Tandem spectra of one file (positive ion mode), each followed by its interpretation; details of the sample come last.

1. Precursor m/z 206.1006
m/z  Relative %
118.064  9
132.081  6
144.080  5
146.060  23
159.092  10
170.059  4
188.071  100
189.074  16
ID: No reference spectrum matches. No formula scored well. Fragments with one fitting formula: 132.081 C9H10N+. Observed at 57 s.

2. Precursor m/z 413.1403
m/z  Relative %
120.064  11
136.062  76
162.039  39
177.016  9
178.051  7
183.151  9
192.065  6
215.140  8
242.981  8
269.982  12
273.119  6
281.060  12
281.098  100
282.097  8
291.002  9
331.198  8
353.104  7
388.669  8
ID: [M+H]+ of C15H20N6O8; best candidate, uncertain: N6-Threonylcarbamoyladenosine, CC(O)C(NC(=O)Nc1ncnc2c1ncn2C1OC(CO)C(O)C1O)C(=O)O. Class: Purine nucleosides. Estimated probability 0.55. Observed at 113 s.
Ranked candidates for C15H20N6O8 [M+H]+: N6-Threonylcarbamoyladenosine, CC(O)C(NC(=O)Nc1ncnc2c1ncn2C1OC(CO)C(O)C1O)C(=O)O: 0.55; other: 0.45
Annotated peaks: 136.062 C5H6N5+; 162.039 C5H8NO5+; 178.051 C9H8NO3+; 273.119 C10H17N4O5+; 281.060 C6H11N5O8+•; 281.098 C9H17N2O8+

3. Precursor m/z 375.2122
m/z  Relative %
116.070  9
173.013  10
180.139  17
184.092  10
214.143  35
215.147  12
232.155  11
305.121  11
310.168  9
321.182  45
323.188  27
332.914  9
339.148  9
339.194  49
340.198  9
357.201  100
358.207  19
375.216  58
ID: Ion C17H31N2O7+, likely [M+H]+ of C17H30N2O7; structure open. This scan alone may not settle the call. Estimated probability 0.74. Observed at 105 s.
Annotated peaks: 116.070 C5H10NO2+; 180.139 C11H18NO+; 232.155 C11H22NO4+; 310.168 C16H24NO5+; 321.182 C17H25N2O4+; 339.194 C17H27N2O5+; 357.201 C17H29N2O6+; 375.216 C17H31N2O7+ (precursor)

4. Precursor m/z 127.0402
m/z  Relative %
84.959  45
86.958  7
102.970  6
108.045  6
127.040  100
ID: Ion formula probably C6H7O3+. This scan alone may not settle the call. Observed at 99 s.

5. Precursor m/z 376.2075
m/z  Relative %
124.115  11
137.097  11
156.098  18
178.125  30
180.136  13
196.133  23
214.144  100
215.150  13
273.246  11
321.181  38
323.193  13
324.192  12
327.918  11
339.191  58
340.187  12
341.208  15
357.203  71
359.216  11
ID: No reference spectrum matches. No formula scored well. Mass differences fit 2 H2O to 340.187. Fragments with one fitting formula: 137.097 C9H13O+. Observed at 108 s.

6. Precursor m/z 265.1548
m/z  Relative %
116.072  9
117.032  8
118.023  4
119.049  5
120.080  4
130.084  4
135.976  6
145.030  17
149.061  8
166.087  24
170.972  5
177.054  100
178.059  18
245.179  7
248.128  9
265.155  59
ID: [M+H]+ of C14H20N2O3; best candidate, uncertain: Feruloylputrescine, COc1cc(C=CC(=O)NCCCCN)ccc1O. Class: Cinnamic acids and derivatives. Estimated probability 0.53. Observed at 114 s.
Ranked candidates for C14H20N2O3 [M+H]+: Feruloylputrescine, COc1cc(C=CC(=O)NCCCCN)ccc1O: 0.53; COc1ccc(C=CC(=O)NCCCCN)cc1O: 0.12; other: 0.35
Annotated peaks: 119.049 C8H7O+; 149.061 C9H9O2+; 166.087 C9H12NO2+; 177.054 C10H9O3+; 248.128 C14H18NO3+; 265.155 C14H21N2O3+ (precursor)

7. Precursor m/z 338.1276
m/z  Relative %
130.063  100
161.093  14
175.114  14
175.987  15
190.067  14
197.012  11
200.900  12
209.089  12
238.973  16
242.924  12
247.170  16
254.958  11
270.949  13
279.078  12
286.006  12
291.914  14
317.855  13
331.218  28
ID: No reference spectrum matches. Formula candidates: C16H21ClN3O3+ (40% of fragment height). Observed at 70 s.

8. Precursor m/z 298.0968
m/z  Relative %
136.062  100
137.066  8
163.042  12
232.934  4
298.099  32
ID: Tentatively 5'-methylthioadenosine, CSCC1OC(n2cnc3c(N)ncnc32)C(O)C1O or a related isomer (C11H15N5O3S, [M+H]+). This scan alone may not settle the call. Estimated probability 0.65. Observed at 65 s.
Ranked candidates for C11H15N5O3S [M+H]+: 5'-methylthioadenosine, CSCC1OC(n2cnc3c(N)ncnc32)C(O)C1O: 0.21; other: 0.79
Annotated peaks: 136.062 C5H6N5+; 163.042 C6H11O3S+; 298.099 C11H16N5O3S+ (precursor)

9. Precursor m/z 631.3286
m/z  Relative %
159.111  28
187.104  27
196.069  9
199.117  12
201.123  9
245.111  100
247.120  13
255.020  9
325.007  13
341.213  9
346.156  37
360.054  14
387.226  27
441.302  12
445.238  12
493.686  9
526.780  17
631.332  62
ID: Ion C27H47N6O11+, likely [M+H]+ of C27H46N6O11; structure open. This scan alone may not settle the call. Estimated probability 0.77. Observed at 116 s.
Annotated peaks: 245.111 C5H17N4O7+; 247.120 C12H15N4O2+; 360.054 C11H12N4O10+•; 441.302 C17H41N6O7+; 631.332 C27H47N6O11+ (precursor)

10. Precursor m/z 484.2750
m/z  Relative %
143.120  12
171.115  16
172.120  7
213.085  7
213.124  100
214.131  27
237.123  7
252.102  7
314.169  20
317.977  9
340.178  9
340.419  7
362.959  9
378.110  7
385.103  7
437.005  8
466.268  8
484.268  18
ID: Ion C22H38N5O7+, likely [M+H]+ of C22H37N5O7; structure open. This scan alone may not settle the call. Estimated probability 0.83. Observed at 111 s.
Annotated peaks: 213.124 C10H17N2O3+; 214.131 C8H16N5O2+; 237.123 C12H17N2O3+; 252.102 C16H14NO2+; 314.169 C9H24N5O7+; 340.178 C17H26NO6+; 466.268 C22H36N5O6+

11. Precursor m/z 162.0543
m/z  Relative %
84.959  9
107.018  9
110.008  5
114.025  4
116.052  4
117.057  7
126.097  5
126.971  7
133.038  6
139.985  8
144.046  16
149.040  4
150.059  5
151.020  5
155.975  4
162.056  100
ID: Ion formula probably C9H8NO2+. This scan alone may not settle the call. Observed at 96 s.

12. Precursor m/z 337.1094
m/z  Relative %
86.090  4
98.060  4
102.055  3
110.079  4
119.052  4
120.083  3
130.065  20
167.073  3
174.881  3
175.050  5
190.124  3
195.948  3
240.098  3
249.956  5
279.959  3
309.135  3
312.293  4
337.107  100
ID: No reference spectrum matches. No formula scored well. Fragments with one fitting formula: 130.065 C9H8N+, 102.055 C4H8NO2+. Commonly read as 130.065 (indole methylene), though other structures fit. Observed at 69 s.

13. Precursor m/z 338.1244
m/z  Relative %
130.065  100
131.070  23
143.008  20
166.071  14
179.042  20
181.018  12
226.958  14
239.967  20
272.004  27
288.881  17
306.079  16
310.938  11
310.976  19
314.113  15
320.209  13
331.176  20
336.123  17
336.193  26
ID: Ion formula probably C16H20NO7+. This scan alone may not settle the call. Observed at 102 s.

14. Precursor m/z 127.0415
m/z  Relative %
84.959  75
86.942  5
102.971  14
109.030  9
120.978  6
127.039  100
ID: Likely inorganic or metal-containing ion. This scan alone may not settle the call. Estimated probability 0.59. Observed at 79 s.

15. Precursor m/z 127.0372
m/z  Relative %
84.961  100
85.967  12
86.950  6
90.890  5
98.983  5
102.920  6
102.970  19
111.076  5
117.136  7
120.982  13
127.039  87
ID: Likely inorganic or metal-containing ion. Estimated probability 0.80. Observed at 83 s.

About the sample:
Source: Homo sapiens
Acquired on: impact
Preparation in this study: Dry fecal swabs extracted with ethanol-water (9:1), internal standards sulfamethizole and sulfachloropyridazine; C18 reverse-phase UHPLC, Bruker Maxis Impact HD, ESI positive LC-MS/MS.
Run details: extract: ethanol-water (9:1); method: C18 reverse phase, ESI positive, Maxis Impact HD; material: feces; time: day 6; clinical group: healthy
Study: Malawi Legume Study
MassIVE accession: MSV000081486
